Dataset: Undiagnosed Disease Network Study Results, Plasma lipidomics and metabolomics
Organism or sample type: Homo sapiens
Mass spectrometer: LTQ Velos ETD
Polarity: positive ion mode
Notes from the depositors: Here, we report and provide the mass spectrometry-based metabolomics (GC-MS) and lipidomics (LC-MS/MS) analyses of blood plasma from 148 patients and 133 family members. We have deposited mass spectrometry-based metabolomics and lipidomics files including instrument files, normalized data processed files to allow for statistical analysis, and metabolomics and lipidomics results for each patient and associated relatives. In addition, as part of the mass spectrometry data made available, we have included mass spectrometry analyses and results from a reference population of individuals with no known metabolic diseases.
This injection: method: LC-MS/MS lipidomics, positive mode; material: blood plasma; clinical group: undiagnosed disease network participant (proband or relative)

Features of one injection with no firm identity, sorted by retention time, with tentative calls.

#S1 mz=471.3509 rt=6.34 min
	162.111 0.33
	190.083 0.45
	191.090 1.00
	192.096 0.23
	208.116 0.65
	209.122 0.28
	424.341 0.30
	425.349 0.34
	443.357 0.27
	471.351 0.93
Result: Neutral losses: CO to 443.357.

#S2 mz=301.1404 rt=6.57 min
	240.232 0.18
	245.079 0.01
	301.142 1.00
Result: Ion formula C16H22NaO4+; adduct and structure open. Another ion of the same compound would help confirm this.

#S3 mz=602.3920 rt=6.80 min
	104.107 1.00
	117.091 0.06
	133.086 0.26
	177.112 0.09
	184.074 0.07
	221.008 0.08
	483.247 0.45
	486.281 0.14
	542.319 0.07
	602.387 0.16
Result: By mass alone: 133.086 C6H13O3+, 104.107 C5H14NO+. Often a marker: 133.086 (polyethylene glycol unit), 104.107 (choline); isomers are possible.

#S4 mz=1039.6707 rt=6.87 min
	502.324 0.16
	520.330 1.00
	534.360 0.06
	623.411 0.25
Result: Ion formula probably C52H101N2O14P2+. A better scan would help confirm this. Some main peaks are unassigned, so the spectrum may be mixed.

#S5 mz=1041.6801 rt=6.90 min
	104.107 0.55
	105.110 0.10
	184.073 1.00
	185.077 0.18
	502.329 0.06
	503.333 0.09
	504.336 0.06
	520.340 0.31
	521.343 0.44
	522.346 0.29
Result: Ion formula probably C52H101N2O14P2+. What was isolated is the M+2 isotope of that ion.

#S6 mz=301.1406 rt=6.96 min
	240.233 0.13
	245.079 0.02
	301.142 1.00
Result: Ion formula C16H22NaO4+; adduct and structure open. Another ion of the same compound would help confirm this.

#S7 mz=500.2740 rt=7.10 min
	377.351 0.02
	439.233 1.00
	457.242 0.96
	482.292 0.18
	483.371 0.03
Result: Ion formula C23H44NNaO7P+; adduct and structure open. A better scan would help confirm this. Some main peaks are unassigned, so the spectrum may be mixed.

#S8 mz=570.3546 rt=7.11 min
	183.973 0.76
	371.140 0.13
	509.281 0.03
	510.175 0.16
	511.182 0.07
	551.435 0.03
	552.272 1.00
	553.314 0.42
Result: Ion formula C30H53NO7P+; adduct and structure open. A better scan would help confirm this. Some main peaks are unassigned, so the spectrum may be mixed.
